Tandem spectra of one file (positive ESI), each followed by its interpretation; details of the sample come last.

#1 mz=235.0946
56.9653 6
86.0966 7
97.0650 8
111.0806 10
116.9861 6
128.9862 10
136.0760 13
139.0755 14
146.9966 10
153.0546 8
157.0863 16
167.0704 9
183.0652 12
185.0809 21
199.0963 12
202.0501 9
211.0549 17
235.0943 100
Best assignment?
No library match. No formula scored well. Low-mass fragments fit 157.0863 C8H13O3+, 86.0966 C5H12N+. Observed at 99 s.

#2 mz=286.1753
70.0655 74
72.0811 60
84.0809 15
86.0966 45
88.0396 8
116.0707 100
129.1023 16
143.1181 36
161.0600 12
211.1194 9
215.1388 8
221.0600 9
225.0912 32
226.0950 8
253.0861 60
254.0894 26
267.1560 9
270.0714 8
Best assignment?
Best ion formula, uncertain: C13H24N3O4+. A better scan would help confirm this. Observed at 103 s.
Assigned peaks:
- m/z 215.1388 C10H19N2O3+ (C3H5NO lost)
- m/z 161.0600 C10H9O2+
- m/z 143.1181 C7H15N2O+
- m/z 129.1023 C6H13N2O+
- m/z 116.0707 C5H10NO2+
- m/z 88.0396 C3H6NO2+
- m/z 86.0966 C5H12N+
- m/z 84.0809 C5H10N+
- m/z 72.0811 C4H10N+
- m/z 70.0655 C4H8N+
Chance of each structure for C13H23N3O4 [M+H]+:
- Gly-Ile-Pro, CCC(C)C(NC(=O)CN)C(=O)N1CCCC1C(=O)O (21%)
- something else (79%)

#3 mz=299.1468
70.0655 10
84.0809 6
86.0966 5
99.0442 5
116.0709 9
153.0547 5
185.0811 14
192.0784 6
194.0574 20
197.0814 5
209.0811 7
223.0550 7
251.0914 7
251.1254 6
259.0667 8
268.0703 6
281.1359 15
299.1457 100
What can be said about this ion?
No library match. No formula scored well. Precursor loses H2O to 281.1359. Low-mass fragments fit 116.0709 C5H10NO2+, 86.0966 C5H12N+, 84.0809 C5H10N+, 70.0655 C4H8N+. Observed at 103 s.

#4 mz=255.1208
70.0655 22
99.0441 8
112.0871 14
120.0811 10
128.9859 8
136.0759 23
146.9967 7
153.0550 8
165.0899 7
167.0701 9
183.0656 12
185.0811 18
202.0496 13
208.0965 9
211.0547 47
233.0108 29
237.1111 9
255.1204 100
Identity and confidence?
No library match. No formula scored well. Precursor loses H2O to 237.1111. Low-mass fragments fit 120.0811 C8H10N+, 70.0655 C4H8N+. Observed at 103 s.

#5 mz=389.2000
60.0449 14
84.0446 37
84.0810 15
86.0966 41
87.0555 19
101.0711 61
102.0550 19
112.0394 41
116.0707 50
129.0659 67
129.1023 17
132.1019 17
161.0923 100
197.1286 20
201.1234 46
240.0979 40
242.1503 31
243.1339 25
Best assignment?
Best ion formula, uncertain: C16H29N4O7+. A better scan would help confirm this. Observed at 104 s.
Assigned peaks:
- m/z 243.1339 C11H19N2O4+
- m/z 242.1503 C11H20N3O3+
- m/z 240.0979 C10H14N3O4+
- m/z 201.1234 C9H17N2O3+
- m/z 197.1286 C10H17N2O2+
- m/z 161.0923 C6H13N2O3+
- m/z 132.1019 C6H14NO2+
- m/z 129.1023 C6H13N2O+
- m/z 129.0659 C5H9N2O2+
- m/z 116.0707 C5H10NO2+
- m/z 112.0394 C5H6NO2+
- m/z 102.0550 C4H8NO2+
- m/z 101.0711 C4H9N2O+
- m/z 87.0555 C3H7N2O+
- m/z 86.0966 C5H12N+
- m/z 84.0810 C5H10N+
- m/z 84.0446 C4H6NO+
- m/z 60.0449 C2H6NO+

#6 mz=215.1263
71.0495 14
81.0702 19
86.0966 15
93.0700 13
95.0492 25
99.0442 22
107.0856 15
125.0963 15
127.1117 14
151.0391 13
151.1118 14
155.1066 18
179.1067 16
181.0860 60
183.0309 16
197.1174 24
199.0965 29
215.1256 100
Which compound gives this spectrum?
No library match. No formula scored well. Low-mass fragments fit 107.0856 C8H11+, 93.0700 C7H9+, 86.0966 C5H12N+, 81.0702 C6H9+, 71.0495 C4H7O+. Observed at 104 s.

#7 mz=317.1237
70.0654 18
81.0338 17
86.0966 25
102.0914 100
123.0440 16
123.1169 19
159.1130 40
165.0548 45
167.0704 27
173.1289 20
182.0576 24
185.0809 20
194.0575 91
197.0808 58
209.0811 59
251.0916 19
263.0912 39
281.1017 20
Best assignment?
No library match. Tentative formulas, best first: C15H17N4O4+, score 0.36. Precursor loses 2 H2O to 281.1017, 3 H2O to 263.0912, C5H8O4 to 185.0809. Low-mass fragments fit 123.1169 C9H15+, 86.0966 C5H12N+, 81.0338 C5H5O+, 70.0654 C4H8N+. Observed at 105 s.

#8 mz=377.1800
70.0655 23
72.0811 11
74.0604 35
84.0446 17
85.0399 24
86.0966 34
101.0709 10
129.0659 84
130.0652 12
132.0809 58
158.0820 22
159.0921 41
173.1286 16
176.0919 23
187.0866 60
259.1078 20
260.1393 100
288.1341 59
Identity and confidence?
[M+H]+ of C18H24N4O5; a weak lead is CC(NC(=O)C(Cc1c[nH]c2ccccc12)NC(=O)C(N)C(C)O)C(=O)O or something close to it. Observed at 105 s.
Assigned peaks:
- m/z 288.1341 C15H18N3O3+ (C3H7NO2 lost)
- m/z 260.1393 C14H18N3O2+
- m/z 259.1078 C14H15N2O3+
- m/z 187.0866 C11H11N2O+
- m/z 176.0919 C7H14NO4+
- m/z 173.1286 C8H17N2O2+
- m/z 159.0921 C10H11N2+
- m/z 158.0820 C7H12NO3+
- m/z 132.0809 C9H10N+
- m/z 130.0652 C9H8N+
- m/z 129.0659 C5H9N2O2+
- m/z 101.0709 C4H9N2O+
- m/z 86.0966 C5H12N+
- m/z 85.0399 C3H5N2O+
- m/z 84.0446 C4H6NO+
- m/z 74.0604 C3H8NO+
- m/z 72.0811 C4H10N+
- m/z 70.0655 C4H8N+
Chance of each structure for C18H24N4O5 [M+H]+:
- CC(NC(=O)C(Cc1c[nH]c2ccccc12)NC(=O)C(N)C(C)O)C(=O)O (55%)
- something else (45%)

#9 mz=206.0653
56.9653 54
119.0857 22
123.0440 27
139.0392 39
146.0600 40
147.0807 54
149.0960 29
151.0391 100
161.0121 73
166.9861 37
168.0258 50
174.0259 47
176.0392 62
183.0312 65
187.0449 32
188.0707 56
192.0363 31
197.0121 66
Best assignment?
Likely calcium adduct ion: CaC7H18O2S+. Observed at 106 s.

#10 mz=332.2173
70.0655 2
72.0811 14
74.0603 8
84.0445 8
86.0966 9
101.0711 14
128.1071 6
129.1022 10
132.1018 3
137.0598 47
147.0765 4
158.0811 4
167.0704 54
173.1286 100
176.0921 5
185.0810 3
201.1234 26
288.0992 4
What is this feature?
C15H30N3O5+; most likely C15H29N3O5 as [M+H]+. No structure assigned. Observed at 106 s.
Assigned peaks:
- m/z 201.1234 C9H17N2O3+
- m/z 176.0921 C7H14NO4+
- m/z 173.1286 C8H17N2O2+
- m/z 167.0704 C9H11O3+
- m/z 158.0811 C7H12NO3+
- m/z 137.0598 C8H9O2+
- m/z 129.1022 C6H13N2O+
- m/z 128.1071 C7H14NO+
- m/z 101.0711 C4H9N2O+
- m/z 86.0966 C5H12N+
- m/z 84.0445 C4H6NO+
- m/z 74.0603 C3H8NO+
- m/z 72.0811 C4H10N+
Chance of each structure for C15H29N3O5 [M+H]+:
- Thr-Val-Leu, CC(C)CC(NC(=O)C(NC(=O)C(N)C(C)O)C(C)C)C(=O)O (16%)
- Thr-Val-Ile, CCC(C)C(NC(=O)C(NC(=O)C(N)C(C)O)C(C)C)C(=O)O (9%)
- something else (75%)

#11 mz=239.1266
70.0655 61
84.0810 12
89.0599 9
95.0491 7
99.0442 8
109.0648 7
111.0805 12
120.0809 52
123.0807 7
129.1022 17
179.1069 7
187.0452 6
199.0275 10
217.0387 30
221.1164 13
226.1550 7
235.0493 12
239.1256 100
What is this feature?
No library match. No formula scored well. Precursor loses H2O to 221.1164, C2H4O2 to 179.1069. Low-mass fragments fit 120.0809 C8H10N+, 89.0599 C4H9O2+, 84.0810 C5H10N+, 70.0655 C4H8N+. Observed at 107 s.

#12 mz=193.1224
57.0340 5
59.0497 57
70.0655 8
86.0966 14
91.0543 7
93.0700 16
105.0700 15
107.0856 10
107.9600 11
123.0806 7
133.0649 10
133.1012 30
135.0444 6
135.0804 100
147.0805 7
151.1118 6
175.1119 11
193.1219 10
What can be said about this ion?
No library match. No formula scored well. Precursor loses H2O to 175.1119. Low-mass fragments fit 107.0856 C8H11+, 105.0700 C8H9+, 93.0700 C7H9+, 91.0543 C7H7+, 86.0966 C5H12N+, 70.0655 C4H8N+, 59.0497 C3H7O+, 57.0340 C3H5O+. Observed at 108 s.

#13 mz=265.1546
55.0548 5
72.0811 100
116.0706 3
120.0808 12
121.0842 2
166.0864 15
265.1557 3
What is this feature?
[M+H]+ of C14H20N2O3; probably Valylphenylalanine, CC(C)C(N)C(=O)NC(Cc1ccccc1)C(=O)O or a near isomer. Observed at 108 s.
Assigned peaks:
- m/z 265.1557 precursor
- m/z 166.0864 C9H12NO2+ (C5H9NO lost)
- m/z 120.0808 C8H10N+
- m/z 72.0811 C4H10N+
- m/z 55.0548 C4H7+
Chance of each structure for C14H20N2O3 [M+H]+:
- Valylphenylalanine, CC(C)C(N)C(=O)NC(Cc1ccccc1)C(=O)O (77%)
- something else (23%)

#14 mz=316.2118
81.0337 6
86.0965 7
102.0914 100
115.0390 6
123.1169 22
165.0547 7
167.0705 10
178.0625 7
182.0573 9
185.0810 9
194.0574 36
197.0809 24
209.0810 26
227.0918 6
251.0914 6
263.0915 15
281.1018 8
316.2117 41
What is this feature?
C16H30NO5+; most likely C16H29NO5 as [M+H]+. No structure assigned. A better scan would help confirm this. Observed at 108 s.
Assigned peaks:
- m/z 316.2117 precursor
- m/z 185.0810 C9H13O4+
- m/z 167.0705 C9H11O3+
- m/z 165.0547 C9H9O3+
- m/z 123.1169 C9H15+
- m/z 115.0390 C5H7O3+
- m/z 102.0914 C5H12NO+
- m/z 86.0965 C5H12N+
- m/z 81.0337 C5H5O+
Chance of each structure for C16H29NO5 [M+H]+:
- COC(=O)CCC(=O)OCCN1C(C)(C)CC(O)CC1(C)C (40%)
- C=C(CC(=O)OC)OOCCN1C(C)(C)CC(O)CC1(C)C (4%)
- something else (56%)

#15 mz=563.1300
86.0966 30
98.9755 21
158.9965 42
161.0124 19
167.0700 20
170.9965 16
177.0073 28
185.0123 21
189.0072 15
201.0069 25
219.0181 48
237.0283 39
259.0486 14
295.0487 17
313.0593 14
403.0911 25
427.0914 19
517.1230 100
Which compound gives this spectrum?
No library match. No formula scored well. Precursor loses CH2O2 to 517.1230. Low-mass fragments fit 86.0966 C5H12N+. Observed at 110 s.

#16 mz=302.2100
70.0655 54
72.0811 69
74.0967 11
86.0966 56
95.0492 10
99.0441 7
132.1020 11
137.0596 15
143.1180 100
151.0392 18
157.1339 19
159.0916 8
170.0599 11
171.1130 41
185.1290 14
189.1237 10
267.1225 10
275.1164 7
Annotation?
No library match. No formula scored well. Low-mass fragments fit 86.0966 C5H12N+, 74.0967 C4H12N+, 72.0811 C4H10N+, 70.0655 C4H8N+. Observed at 111 s.

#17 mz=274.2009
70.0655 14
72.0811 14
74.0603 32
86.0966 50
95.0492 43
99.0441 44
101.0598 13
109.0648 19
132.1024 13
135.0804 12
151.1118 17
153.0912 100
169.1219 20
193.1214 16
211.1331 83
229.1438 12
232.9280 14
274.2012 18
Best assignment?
Best ion formula, uncertain: C14H28NO4+. Observed at 111 s.
Assigned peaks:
- m/z 274.2012 precursor
- m/z 229.1438 C12H21O4+ (C2H7N lost)
- m/z 211.1331 C12H19O3+ (C2H9NO lost)
- m/z 193.1214 C12H17O2+ (C2H11NO2 lost)
- m/z 169.1219 C10H17O2+
- m/z 135.0804 C9H11O+
- m/z 109.0648 C7H9O+
- m/z 101.0598 C5H9O2+
- m/z 99.0441 C5H7O2+
- m/z 95.0492 C6H7O+

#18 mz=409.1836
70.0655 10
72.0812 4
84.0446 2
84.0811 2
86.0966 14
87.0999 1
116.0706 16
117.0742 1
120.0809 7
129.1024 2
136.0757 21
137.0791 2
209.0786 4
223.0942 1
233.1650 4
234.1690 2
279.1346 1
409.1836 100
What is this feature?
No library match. No formula scored well. Low-mass fragments fit 120.0809 C8H10N+, 116.0706 C5H10NO2+, 86.0966 C5H12N+, 84.0811 C5H10N+, 84.0446 C4H6NO+, 72.0812 C4H10N+, 70.0655 C4H8N+. Observed at 112 s.

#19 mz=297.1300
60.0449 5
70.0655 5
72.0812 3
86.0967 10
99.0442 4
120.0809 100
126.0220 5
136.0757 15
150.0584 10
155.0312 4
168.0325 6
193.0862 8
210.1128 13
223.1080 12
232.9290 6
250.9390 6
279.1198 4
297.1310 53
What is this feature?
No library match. No formula scored well. Low-mass fragments fit 86.0967 C5H12N+, 70.0655 C4H8N+, 60.0449 C2H6NO+. Observed at 115 s.

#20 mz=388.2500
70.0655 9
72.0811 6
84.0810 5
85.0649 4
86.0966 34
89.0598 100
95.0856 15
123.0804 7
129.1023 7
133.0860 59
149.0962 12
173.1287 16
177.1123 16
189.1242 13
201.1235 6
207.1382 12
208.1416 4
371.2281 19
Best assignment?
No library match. No formula scored well. Low-mass fragments fit 95.0856 C7H11+, 89.0598 C4H9O2+, 86.0966 C5H12N+, 72.0811 C4H10N+, 70.0655 C4H8N+. Observed at 115 s.

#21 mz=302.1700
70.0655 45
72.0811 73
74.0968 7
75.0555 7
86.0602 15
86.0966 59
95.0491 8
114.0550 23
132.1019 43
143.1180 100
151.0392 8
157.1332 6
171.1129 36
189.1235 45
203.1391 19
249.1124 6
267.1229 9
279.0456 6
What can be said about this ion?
Best ion formula, uncertain: C13H24N3O5+. A better scan would help confirm this. Observed at 115 s.
Assigned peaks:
- m/z 203.1391 C9H19N2O3+ (C4H5NO2 lost)
- m/z 189.1235 C8H17N2O3+
- m/z 171.1129 C8H15N2O2+
- m/z 157.1332 C8H17N2O+
- m/z 151.0392 C8H7O3+
- m/z 143.1180 C7H15N2O+
- m/z 132.1019 C6H14NO2+
- m/z 114.0550 C5H8NO2+
- m/z 95.0491 C6H7O+
- m/z 86.0966 C5H12N+
- m/z 86.0602 C4H8NO+
- m/z 75.0555 C2H7N2O+
- m/z 74.0968 C4H12N+
- m/z 72.0811 C4H10N+
- m/z 70.0655 C4H8N+

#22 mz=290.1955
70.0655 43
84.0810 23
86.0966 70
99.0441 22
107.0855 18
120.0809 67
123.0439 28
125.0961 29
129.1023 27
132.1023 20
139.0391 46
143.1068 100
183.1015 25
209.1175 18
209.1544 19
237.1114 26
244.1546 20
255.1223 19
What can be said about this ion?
Best ion formula, uncertain: C14H28NO5+. A better scan would help confirm this. Observed at 116 s.
Assigned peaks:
- m/z 244.1546 C12H22NO4+ (C2H6O lost)
- m/z 209.1544 C13H21O2+ (CH7NO3 lost)
- m/z 209.1175 C12H17O3+ (C2H11NO2 lost)
- m/z 143.1068 C8H15O2+
- m/z 139.0391 C7H7O3+
- m/z 132.1023 C6H14NO2+
- m/z 123.0439 C7H7O2+
- m/z 120.0809 C8H10N+
- m/z 107.0855 C8H11+
- m/z 99.0441 C5H7O2+
- m/z 86.0966 C5H12N+
- m/z 84.0810 C5H10N+
- m/z 70.0655 C4H8N+

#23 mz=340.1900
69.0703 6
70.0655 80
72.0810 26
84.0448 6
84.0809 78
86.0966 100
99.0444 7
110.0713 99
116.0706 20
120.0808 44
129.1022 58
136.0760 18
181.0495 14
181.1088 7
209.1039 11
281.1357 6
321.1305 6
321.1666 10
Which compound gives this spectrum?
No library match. Tentative formulas, best first: C13H30N3O5S+, score 0.15. Low-mass fragments fit 136.0760 C8H10NO+, 120.0808 C8H10N+, 116.0706 C5H10NO2+, 99.0444 C5H7O2+, 86.0966 C5H12N+, 84.0809 C5H10N+, 84.0448 C4H6NO+, 72.0810 C4H10N+, 70.0655 C4H8N+, 69.0703 C5H9+. Observed at 116 s.

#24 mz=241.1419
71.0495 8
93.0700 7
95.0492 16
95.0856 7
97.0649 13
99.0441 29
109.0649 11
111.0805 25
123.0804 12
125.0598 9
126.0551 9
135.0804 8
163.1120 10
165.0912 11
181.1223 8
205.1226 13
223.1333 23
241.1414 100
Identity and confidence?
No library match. No formula scored well. Low-mass fragments fit 95.0856 C7H11+, 93.0700 C7H9+, 71.0495 C4H7O+. Observed at 117 s.

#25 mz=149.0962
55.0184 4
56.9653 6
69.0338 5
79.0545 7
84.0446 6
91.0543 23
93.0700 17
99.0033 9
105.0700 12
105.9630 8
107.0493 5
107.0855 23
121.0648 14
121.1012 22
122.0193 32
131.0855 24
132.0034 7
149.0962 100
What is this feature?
Composition C10H13O+; not identified further. Observed at 118 s.
Assigned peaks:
- m/z 149.0962 precursor
- m/z 131.0855 C10H11+ (H2O lost)
- m/z 121.0648 C8H9O+ (C2H4 lost)
- m/z 107.0855 C8H11+ (C2H2O lost)
- m/z 107.0493 C7H7O+ (C3H6 lost)
- m/z 105.0700 C8H9+ (C2H4O lost)
- m/z 93.0700 C7H9+ (C3H4O lost)
- m/z 91.0543 C7H7+ (C3H6O lost)
- m/z 79.0545 C6H7+ (C4H6O lost)
- m/z 69.0338 C4H5O+ (C6H8 lost)
- m/z 55.0184 C3H3O+ (C7H10 lost)

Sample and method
Organism: Homo sapiens
Instrument: Q Exactive
Study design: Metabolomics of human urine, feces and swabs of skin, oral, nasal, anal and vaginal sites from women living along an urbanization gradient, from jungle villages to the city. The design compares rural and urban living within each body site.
Clinical group: healthy
Extract: ethanol-water (9:1)
Method: C18 positive ESI, Q Exactive
Material: vagina
Study: Amerindians UrbanizationGradient
Tags: feces, urine, skin, urban
MassIVE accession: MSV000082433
